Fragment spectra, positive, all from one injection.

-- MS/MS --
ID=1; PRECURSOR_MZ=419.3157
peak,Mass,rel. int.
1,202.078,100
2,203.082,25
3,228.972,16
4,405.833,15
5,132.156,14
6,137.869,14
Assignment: Unknown. The spectrum may be mixed. Observed at 1788 s. Collision energy 23.

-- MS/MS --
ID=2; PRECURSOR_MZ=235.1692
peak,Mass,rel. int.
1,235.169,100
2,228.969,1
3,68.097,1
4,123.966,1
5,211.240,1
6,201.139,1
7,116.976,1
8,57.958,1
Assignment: Best ion formula, uncertain: C15H23O2+. A better scan would help confirm this. Observed at 1795 s. Collision energy 23.

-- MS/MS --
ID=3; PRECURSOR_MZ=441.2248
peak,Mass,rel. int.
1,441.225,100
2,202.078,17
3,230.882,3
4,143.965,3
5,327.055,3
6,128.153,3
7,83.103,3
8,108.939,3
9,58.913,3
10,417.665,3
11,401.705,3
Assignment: Best ion formula, uncertain: C24H34NaO6+. A better scan would help confirm this. Observed at 1775 s. Collision energy 23.

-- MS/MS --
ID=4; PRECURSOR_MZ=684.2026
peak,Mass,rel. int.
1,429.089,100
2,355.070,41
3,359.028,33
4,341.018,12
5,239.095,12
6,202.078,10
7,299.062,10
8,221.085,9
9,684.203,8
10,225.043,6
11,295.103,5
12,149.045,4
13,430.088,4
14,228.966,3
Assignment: Reads as siloxane background ion. Observed at 1775 s. Collision energy 23.

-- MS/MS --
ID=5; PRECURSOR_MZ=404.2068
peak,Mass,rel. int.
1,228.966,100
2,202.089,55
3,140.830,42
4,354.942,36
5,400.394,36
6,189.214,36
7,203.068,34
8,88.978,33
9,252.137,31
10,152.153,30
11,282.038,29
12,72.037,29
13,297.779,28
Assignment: Best ion formula, uncertain: C22H30NO6+. A better scan would help confirm this. Much of the strong signal is not assigned to this ion. Observed at 1788 s. Collision energy 23.

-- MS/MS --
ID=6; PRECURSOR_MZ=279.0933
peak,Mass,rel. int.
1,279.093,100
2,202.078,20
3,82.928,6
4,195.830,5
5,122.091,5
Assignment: Best ion formula, uncertain: C18H16OP+. Observed at 1775 s. Collision energy 23.

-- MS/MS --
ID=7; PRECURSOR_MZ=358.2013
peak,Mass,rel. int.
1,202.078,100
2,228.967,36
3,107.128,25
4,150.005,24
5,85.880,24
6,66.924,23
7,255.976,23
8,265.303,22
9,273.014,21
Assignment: Ion formula C21H28NO4+; adduct and structure open. A better scan would help confirm this. Much of the strong signal is not assigned to this ion. Observed at 1790 s. Collision energy 23.

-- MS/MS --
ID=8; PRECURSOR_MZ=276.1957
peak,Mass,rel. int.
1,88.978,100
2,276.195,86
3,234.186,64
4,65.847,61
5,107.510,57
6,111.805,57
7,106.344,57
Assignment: Best ion formula, uncertain: C17H26NO2+. A better scan would help confirm this. Much of the strong signal is not assigned to this ion. Observed at 1798 s. Collision energy 23.

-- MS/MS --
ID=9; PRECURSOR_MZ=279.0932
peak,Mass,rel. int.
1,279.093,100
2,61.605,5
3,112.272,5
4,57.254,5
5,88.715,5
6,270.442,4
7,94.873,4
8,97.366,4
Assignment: Best ion formula, uncertain: C18H16OP+. A better scan would help confirm this. Observed at 1796 s. Collision energy 23.

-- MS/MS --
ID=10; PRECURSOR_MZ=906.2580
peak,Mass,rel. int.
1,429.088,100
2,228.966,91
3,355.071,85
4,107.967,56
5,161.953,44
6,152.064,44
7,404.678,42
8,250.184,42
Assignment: Reads as siloxane background ion. A better scan would help confirm this. Observed at 1788 s. Collision energy 23.

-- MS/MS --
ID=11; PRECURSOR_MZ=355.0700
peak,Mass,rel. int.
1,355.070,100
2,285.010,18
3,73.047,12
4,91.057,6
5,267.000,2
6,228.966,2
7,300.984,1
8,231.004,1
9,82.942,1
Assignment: Reads as siloxane background ion. Observed at 1797 s. Collision energy 23.

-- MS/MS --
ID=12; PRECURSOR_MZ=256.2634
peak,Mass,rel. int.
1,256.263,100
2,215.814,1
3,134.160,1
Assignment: Ion formula C16H34NO+; adduct and structure open. A better scan would help confirm this. Observed at 1782 s. Collision energy 23.

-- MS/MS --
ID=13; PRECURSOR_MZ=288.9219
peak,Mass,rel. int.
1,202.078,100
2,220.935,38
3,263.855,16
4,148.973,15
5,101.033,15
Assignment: Reads as inorganic or metal-containing ion. A better scan would help confirm this. Observed at 1789 s. Collision energy 23.

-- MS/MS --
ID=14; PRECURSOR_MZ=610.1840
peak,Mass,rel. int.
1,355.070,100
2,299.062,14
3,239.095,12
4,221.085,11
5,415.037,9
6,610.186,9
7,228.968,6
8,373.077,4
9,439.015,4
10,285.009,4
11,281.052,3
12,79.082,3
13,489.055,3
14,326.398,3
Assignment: Reads as siloxane background ion. Observed at 1775 s. Collision energy 23.

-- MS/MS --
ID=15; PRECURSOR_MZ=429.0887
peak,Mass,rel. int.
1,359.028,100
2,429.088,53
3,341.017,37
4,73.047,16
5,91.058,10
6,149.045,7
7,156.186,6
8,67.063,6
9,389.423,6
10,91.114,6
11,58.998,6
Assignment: Reads as siloxane background ion. Observed at 1786 s. Collision energy 23.

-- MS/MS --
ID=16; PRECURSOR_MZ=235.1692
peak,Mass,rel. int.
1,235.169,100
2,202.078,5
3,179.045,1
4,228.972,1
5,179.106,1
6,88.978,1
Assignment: Best ion formula, uncertain: C15H23O2+. Observed at 1774 s. Collision energy 23.

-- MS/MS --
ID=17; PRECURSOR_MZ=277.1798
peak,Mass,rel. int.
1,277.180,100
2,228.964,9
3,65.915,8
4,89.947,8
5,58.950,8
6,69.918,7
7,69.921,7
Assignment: Best ion formula, uncertain: C17H25O3+. A better scan would help confirm this. Observed at 1793 s. Collision energy 23.

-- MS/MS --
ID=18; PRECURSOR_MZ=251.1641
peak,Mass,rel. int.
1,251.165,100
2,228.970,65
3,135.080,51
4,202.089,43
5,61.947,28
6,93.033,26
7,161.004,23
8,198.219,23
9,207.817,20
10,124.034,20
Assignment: Ion formula C15H23O3+; adduct and structure open. A better scan would help confirm this. Observed at 1780 s. Collision energy 23.

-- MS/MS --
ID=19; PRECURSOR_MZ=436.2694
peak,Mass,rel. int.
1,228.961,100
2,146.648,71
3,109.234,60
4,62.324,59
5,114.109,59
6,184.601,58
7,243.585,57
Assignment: Best ion formula, uncertain: C24H38NO6+. Another ion of the same compound would help confirm this. Much of the strong signal is not assigned to this ion. Observed at 1772 s. Collision energy 23.

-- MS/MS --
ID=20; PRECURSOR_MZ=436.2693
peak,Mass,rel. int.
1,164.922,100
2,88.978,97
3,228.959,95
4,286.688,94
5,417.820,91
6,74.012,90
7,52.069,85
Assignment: Best ion formula, uncertain: C24H38NO6+. A better scan would help confirm this. Much of the strong signal is not assigned to this ion. Observed at 1783 s. Collision energy 23.

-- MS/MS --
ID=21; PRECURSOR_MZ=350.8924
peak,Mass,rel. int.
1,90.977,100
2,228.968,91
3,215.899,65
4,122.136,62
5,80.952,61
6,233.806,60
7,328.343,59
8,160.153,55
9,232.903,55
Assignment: Reads as inorganic or metal-containing ion. Observed at 1785 s. Collision energy 23.

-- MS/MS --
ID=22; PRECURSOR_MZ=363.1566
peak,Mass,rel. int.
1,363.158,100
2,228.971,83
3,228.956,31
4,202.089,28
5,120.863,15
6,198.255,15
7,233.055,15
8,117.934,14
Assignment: Best ion formula, uncertain: C21H24NaO4+. Another ion of the same compound would help confirm this. Much of the strong signal is not assigned to this ion. Observed at 1782 s. Collision energy 23.

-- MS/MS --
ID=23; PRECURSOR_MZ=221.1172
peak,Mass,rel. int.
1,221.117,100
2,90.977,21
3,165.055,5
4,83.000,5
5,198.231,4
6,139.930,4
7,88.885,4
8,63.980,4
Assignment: Best ion formula, uncertain: C13H17O3+. May be an in-source fragment. Observed at 1783 s. Collision energy 23.

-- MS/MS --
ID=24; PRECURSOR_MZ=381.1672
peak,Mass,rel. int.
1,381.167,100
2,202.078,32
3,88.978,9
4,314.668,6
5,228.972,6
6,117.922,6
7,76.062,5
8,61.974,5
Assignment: Formula candidates: C16H30O8P+, score 0.24. Observed at 1773 s. Collision energy 23.

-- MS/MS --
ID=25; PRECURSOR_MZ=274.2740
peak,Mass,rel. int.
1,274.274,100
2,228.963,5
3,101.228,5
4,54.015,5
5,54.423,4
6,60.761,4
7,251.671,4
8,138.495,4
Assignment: Best ion formula, uncertain: C16H36NO2+. A better scan would help confirm this. Observed at 1793 s. Collision energy 23.

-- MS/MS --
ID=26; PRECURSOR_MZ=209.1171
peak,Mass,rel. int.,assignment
1,209.117,100,C12H17O3+ precursor
2,135.081,74,C9H11O+
3,202.078,16,
4,207.137,3,
5,206.204,3,
6,129.099,3,
7,104.947,2,
Assignment: Best ion formula, uncertain: C12H17O3+. Observed at 1789 s. Collision energy 23.
Candidates for C12H16O3 [M+H]+, with the chance of each: ethyl 2-(4-methoxyphenyl)propanoate, CCOC(=O)C(C)c1ccc(OC)cc1: 11%; none of these: 89%

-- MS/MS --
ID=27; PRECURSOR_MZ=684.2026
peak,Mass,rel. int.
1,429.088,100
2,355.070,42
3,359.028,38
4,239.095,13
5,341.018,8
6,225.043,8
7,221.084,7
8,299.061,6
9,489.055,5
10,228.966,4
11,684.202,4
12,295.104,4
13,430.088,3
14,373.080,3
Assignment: Reads as siloxane background ion. Observed at 1796 s. Collision energy 23.

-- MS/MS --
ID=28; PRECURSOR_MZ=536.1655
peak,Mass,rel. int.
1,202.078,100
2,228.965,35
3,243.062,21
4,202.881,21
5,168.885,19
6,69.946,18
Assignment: Reads as siloxane background ion. A better scan would help confirm this. Observed at 1789 s. Collision energy 23.

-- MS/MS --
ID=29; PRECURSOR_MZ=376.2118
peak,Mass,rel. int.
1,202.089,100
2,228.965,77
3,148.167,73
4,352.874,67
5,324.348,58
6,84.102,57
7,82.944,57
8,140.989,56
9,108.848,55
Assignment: Best ion formula, uncertain: C21H30NO5+. Another ion of the same compound would help confirm this. Much of the strong signal is not assigned to this ion. Observed at 1779 s. Collision energy 23.

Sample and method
Sample origin: Homo sapiens
Instrument: Thermo Orbitrap Exploris 240
Preparation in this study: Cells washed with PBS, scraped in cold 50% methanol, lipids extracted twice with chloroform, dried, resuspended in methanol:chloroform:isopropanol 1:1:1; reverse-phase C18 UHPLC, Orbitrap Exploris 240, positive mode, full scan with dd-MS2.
Sample: time: 48 hours post infection; material: cultured fibroblast cells; treatment: mock infection; strain: HFF-hTERT fibroblasts
Dataset: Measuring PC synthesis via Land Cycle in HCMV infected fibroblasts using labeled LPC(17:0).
